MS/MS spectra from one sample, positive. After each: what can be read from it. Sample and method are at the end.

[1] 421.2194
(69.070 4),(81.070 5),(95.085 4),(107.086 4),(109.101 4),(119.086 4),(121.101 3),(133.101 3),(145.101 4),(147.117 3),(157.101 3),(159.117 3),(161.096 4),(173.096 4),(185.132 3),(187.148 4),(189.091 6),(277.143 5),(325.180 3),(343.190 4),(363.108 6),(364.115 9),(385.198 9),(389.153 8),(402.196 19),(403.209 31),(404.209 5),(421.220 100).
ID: Ion C21H34NaO7+, likely [M+Na]+ of C21H34O7; structure open. It comes off at 4.7 min.
Assigned peaks: m/z 421.220 precursor | m/z 403.209 C21H32NaO6+ (loss of H2O) | m/z 343.190 C21H27O4+ (loss of H7NaO3) | m/z 325.180 C21H25O3+ (loss of H9NaO4) | m/z 277.143 C16H21O4+ | m/z 189.091 C12H13O2+ | m/z 187.148 C14H19+ | m/z 185.132 C14H17+ | m/z 173.096 C12H13O+ | m/z 161.096 C11H13O+ | m/z 159.117 C12H15+ | m/z 157.101 C12H13+ | m/z 147.117 C11H15+ | m/z 145.101 C11H13+ | m/z 133.101 C10H13+ | m/z 119.086 C9H11+ | m/z 109.101 C8H13+ | m/z 107.086 C8H11+ | m/z 95.085 C7H11+ | m/z 81.070 C6H9+ | m/z 69.070 C5H9+

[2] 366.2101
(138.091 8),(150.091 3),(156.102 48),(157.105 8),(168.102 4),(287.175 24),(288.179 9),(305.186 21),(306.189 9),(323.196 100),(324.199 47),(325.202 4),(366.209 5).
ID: Small ions: 156.102 C8H14NO2+, 138.091 C8H12NO+. No formula scored well. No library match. It comes off at 4.7 min.

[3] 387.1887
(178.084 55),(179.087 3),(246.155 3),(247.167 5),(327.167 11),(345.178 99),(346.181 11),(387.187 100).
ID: Neutral losses: C2H2O to 345.178, C2H4O2 to 327.167. No formula scored well. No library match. It comes off at 4.7 min.

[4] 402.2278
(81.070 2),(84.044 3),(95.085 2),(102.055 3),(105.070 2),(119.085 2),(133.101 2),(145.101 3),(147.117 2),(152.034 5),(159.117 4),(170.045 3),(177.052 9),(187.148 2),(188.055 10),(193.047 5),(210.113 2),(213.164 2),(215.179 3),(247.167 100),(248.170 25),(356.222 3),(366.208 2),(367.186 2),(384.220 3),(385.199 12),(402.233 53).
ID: The ion is C23H32NO5+. A better scan would help confirm this. It comes off at 4.8 min.

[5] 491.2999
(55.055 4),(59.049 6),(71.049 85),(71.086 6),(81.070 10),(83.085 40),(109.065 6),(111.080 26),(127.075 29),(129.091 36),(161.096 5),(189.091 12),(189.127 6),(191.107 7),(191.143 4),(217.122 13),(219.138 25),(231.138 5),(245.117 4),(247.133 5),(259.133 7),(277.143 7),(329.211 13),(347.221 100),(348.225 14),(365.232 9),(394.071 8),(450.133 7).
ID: Ion formula probably C28H43O7+. It comes off at 4.8 min.
Assigned peaks: m/z 365.232 C21H33O5+ | m/z 347.221 C21H31O4+ | m/z 329.211 C21H29O3+ | m/z 277.143 C16H21O4+ | m/z 259.133 C16H19O3+ | m/z 247.133 C15H19O3+ | m/z 231.138 C15H19O2+ | m/z 219.138 C14H19O2+ | m/z 217.122 C14H17O2+ | m/z 191.107 C12H15O2+ | m/z 189.127 C13H17O+ | m/z 189.091 C12H13O2+ | m/z 161.096 C11H13O+ | m/z 129.091 C7H13O2+ | m/z 127.075 C7H11O2+ | m/z 111.080 C7H11O+ | m/z 109.065 C7H9O+ | m/z 83.085 C6H11+ | m/z 81.070 C6H9+ | m/z 71.086 C5H11+ | m/z 71.049 C4H7O+ | m/z 59.049 C3H7O+ | m/z 55.055 C4H7+

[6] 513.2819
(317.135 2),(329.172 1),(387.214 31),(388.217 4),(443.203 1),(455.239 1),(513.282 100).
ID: Ion C28H42NaO7+, likely [M+Na]+ of C28H42O7; structure open. It comes off at 4.8 min.
Assigned peaks: m/z 513.282 precursor | m/z 387.214 C21H32NaO5+ | m/z 317.135 C16H22NaO5+

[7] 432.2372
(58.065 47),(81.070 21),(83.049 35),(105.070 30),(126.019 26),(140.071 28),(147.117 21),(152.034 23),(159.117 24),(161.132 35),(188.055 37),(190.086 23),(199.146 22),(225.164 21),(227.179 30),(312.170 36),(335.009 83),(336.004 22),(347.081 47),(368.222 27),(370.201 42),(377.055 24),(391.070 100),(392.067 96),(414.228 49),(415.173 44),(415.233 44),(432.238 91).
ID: Ion formula probably C24H34NO6+. A better scan would help confirm this. It comes off at 4.8 min.
Assigned peaks: m/z 432.238 precursor | m/z 414.228 C24H32NO5+ (loss of H2O) | m/z 370.201 C22H28NO4+ (loss of C2H6O2) | m/z 368.222 C23H30NO3+ (loss of CH2O2 + H2O) | m/z 227.179 C17H23+ | m/z 225.164 C17H21+ | m/z 190.086 C11H12NO2+ | m/z 188.055 C7H10NO5+ | m/z 161.132 C12H17+ | m/z 159.117 C12H15+ | m/z 152.034 C7H6NO3+ | m/z 147.117 C11H15+ | m/z 140.071 C7H10NO2+ | m/z 126.019 C5H4NO3+ | m/z 105.070 C8H9+ | m/z 83.049 C5H7O+ | m/z 81.070 C6H9+ | m/z 58.065 C3H8N+

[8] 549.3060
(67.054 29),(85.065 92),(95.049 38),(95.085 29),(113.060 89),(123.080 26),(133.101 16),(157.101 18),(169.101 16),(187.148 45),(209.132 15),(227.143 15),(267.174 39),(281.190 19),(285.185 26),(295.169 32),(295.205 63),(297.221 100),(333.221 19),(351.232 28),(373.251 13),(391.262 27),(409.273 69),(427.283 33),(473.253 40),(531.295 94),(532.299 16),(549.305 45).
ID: Ion C30H45O9+, likely [M+H]+ of C30H44O9; structure open. Class: Steroids and steroid derivatives. It comes off at 4.8 min.
Assigned peaks: m/z 549.305 precursor | m/z 531.295 C30H43O8+ (loss of H2O) | m/z 473.253 C27H37O7+ (loss of C3H8O2) | m/z 427.283 C27H39O4+ | m/z 409.273 C27H37O3+ | m/z 391.262 C27H35O2+ | m/z 373.251 C27H33O+ | m/z 351.232 C24H31O2+ | m/z 297.221 C21H29O+ | m/z 295.205 C21H27O+ | m/z 295.169 C20H23O2+ | m/z 285.185 C19H25O2+ | m/z 281.190 C20H25O+ | m/z 267.174 C19H23O+ | m/z 227.143 C16H19O+ | m/z 209.132 C16H17+ | m/z 187.148 C14H19+ | m/z 169.101 C13H13+ | m/z 157.101 C12H13+ | m/z 133.101 C10H13+ | m/z 123.080 C8H11O+ | m/z 113.060 C6H9O2+ | m/z 95.085 C7H11+ | m/z 95.049 C6H7O+ | m/z 85.065 C5H9O+ | m/z 67.054 C5H7+

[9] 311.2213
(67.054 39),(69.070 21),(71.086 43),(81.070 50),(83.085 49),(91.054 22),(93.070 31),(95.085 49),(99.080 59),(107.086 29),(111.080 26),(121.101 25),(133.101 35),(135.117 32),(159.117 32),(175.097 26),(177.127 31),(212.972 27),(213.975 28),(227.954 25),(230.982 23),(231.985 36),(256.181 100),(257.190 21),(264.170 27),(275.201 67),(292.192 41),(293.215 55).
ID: The ion is C18H31O4+. It comes off at 4.8 min.
Assigned peaks: m/z 275.201 C18H27O2+ (loss of 2 H2O) | m/z 257.190 C18H25O+ (loss of 3 H2O) | m/z 177.127 C12H17O+ | m/z 175.097 C8H15O4+ | m/z 159.117 C12H15+ | m/z 135.117 C10H15+ | m/z 133.101 C10H13+ | m/z 111.080 C7H11O+ | m/z 107.086 C8H11+ | m/z 99.080 C6H11O+ | m/z 95.085 C7H11+ | m/z 93.070 C7H9+ | m/z 91.054 C7H7+ | m/z 83.085 C6H11+ | m/z 81.070 C6H9+ | m/z 71.086 C5H11+ | m/z 69.070 C5H9+ | m/z 67.054 C5H7+

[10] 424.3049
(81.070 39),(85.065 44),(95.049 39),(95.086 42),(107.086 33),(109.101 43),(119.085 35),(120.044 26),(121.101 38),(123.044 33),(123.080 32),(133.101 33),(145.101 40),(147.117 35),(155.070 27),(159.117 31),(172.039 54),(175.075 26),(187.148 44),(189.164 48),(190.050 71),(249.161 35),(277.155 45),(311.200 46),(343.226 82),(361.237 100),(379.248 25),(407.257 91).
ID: Ion formula probably C24H42NO5+. It comes off at 4.8 min.
Assigned peaks: m/z 379.248 C22H35O5+ (loss of C2H7N) | m/z 361.237 C22H33O4+ (loss of C2H9NO) | m/z 343.226 C22H31O3+ (loss of C2H11NO2) | m/z 311.200 C21H27O2+ | m/z 190.050 C10H8NO3+ | m/z 189.164 C14H21+ | m/z 187.148 C14H19+ | m/z 175.075 C11H11O2+ | m/z 172.039 C10H6NO2+ | m/z 159.117 C12H15+ | m/z 155.070 C8H11O3+ | m/z 147.117 C11H15+ | m/z 145.101 C11H13+ | m/z 133.101 C10H13+ | m/z 123.080 C8H11O+ | m/z 123.044 C7H7O2+ | m/z 119.085 C9H11+ | m/z 109.101 C8H13+ | m/z 107.086 C8H11+ | m/z 95.086 C7H11+ | m/z 95.049 C6H7O+ | m/z 85.065 C5H9O+ | m/z 81.070 C6H9+

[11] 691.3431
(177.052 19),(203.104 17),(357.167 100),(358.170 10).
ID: Tentative formulas, best first: C38H52NaO10+ (score 0.23, explains 95%). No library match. It comes off at 4.8 min.

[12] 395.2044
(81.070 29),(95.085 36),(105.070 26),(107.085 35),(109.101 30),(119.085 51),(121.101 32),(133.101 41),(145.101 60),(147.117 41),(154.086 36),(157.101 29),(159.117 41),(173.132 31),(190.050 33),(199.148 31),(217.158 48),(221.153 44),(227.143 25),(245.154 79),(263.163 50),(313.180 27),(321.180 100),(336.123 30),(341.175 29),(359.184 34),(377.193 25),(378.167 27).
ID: Ion formula probably C21H31O7+. A better scan would help confirm this. It comes off at 4.8 min.
Structure candidates for C21H30O7 [M+H]+, most likely first: Emerone C, Cc1oc(=O)c2c(c1C)OC1(C)C(C2)C(C)C(C)(O)OC1C(O)C(=O)C(C)C: 0.24 | none of these: 0.76
Assigned peaks: m/z 359.184 C21H27O5+ (loss of 2 H2O) | m/z 341.175 C21H25O4+ (loss of 3 H2O) | m/z 313.180 C20H25O3+ (loss of CH6O4) | m/z 263.163 C16H23O3+ | m/z 245.154 C16H21O2+ | m/z 227.143 C16H19O+ | m/z 221.153 C14H21O2+ | m/z 217.158 C15H21O+ | m/z 199.148 C15H19+ | m/z 173.132 C13H17+ | m/z 159.117 C12H15+ | m/z 157.101 C12H13+ | m/z 147.117 C11H15+ | m/z 145.101 C11H13+ | m/z 133.101 C10H13+ | m/z 119.085 C9H11+ | m/z 109.101 C8H13+ | m/z 107.085 C8H11+ | m/z 105.070 C8H9+ | m/z 95.085 C7H11+ | m/z 81.070 C6H9+

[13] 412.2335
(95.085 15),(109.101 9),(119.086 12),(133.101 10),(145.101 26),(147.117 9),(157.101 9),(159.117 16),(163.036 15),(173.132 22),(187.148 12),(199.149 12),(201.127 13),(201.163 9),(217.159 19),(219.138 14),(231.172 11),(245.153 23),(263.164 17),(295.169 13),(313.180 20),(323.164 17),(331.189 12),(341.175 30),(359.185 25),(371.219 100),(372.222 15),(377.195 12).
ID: Ion C21H34NO7+, likely [M+NH4]+ of C21H30O7; structure open. It comes off at 4.8 min.
Assigned peaks: m/z 377.195 C21H29O6+ (loss of H2O + NH3) | m/z 359.185 C21H27O5+ (loss of 2 H2O + NH3) | m/z 341.175 C21H25O4+ (loss of H9NO3) | m/z 331.189 C20H27O4+ (loss of CH7NO3) | m/z 323.164 C21H23O3+ (loss of H11NO4) | m/z 313.180 C20H25O3+ (loss of CH9NO4) | m/z 295.169 C20H23O2+ | m/z 263.164 C16H23O3+ | m/z 245.153 C16H21O2+ | m/z 219.138 C14H19O2+ | m/z 217.159 C15H21O+ | m/z 201.163 C15H21+ | m/z 201.127 C14H17O+ | m/z 199.149 C15H19+ | m/z 187.148 C14H19+ | m/z 173.132 C13H17+ | m/z 159.117 C12H15+ | m/z 157.101 C12H13+ | m/z 147.117 C11H15+ | m/z 145.101 C11H13+ | m/z 133.101 C10H13+ | m/z 119.086 C9H11+ | m/z 109.101 C8H13+ | m/z 95.085 C7H11+

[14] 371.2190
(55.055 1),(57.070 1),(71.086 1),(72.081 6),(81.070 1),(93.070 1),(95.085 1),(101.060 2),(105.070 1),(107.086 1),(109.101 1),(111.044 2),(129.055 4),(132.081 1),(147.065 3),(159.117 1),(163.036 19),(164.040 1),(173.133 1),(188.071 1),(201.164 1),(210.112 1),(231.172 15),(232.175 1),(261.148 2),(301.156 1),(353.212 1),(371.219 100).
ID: Ion C21H32NaO4+, likely [M+Na]+ of C21H32O4; structure open. It comes off at 4.8 min.
Structure candidates for C21H32O4 [M+Na]+, most likely first: ACTG toxin B, CC(C)=CCC=C(C)C1CCC(C)(O)C1CC1=C(O)CCC(O)C1=O: 0.04 | CC(C)=CCCC(C)C1(O)CCC2(C)OC3=C(CC21)C(=O)C(O)CC3: 0.04 | Tricycloalternarene I, CC(C)=CCCC(C)(O)C1CCC2(C)OC3=C(CC12)C(=O)C(O)CC3: 0.04 | none of these: 0.88
Assigned peaks: m/z 371.219 precursor | m/z 261.148 C16H21O3+ | m/z 231.172 C14H24NaO+ | m/z 163.036 C7H8NaO3+ | m/z 147.065 C6H11O4+ | m/z 129.055 C6H9O3+ | m/z 111.044 C6H7O2+ | m/z 101.060 C5H9O2+ | m/z 95.085 C7H11+ | m/z 93.070 C7H9+ | m/z 81.070 C6H9+ | m/z 71.086 C5H11+ | m/z 57.070 C4H9+

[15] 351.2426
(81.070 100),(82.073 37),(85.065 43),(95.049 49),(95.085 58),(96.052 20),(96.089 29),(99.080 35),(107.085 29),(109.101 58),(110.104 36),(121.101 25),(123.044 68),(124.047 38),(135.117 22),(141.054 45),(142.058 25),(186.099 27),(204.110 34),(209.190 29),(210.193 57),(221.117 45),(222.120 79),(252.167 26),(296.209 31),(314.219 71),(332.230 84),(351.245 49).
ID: Small ions: 141.054 C7H9O3+, 135.117 C10H15+, 123.044 C7H7O2+, 109.101 C8H13+, 107.085 C8H11+, 99.080 C6H11O+, 95.085 C7H11+, 95.049 C6H7O+, 85.065 C5H9O+, 81.070 C6H9+. No formula scored well. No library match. It comes off at 4.8 min.

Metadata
Sample origin: Alternaria
Acquired on: Q Exactive
Study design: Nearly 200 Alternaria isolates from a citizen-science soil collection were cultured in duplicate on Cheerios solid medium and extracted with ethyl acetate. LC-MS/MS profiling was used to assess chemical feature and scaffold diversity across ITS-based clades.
This injection: extract: ethyl acetate; material: fungal culture extract; method: C18 reverse phase, positive ESI, Q Exactive; time: 3 weeks
Project: Chemical and Genetic Fungal Diversity
Keywords: LCMS, ALTERNARIA
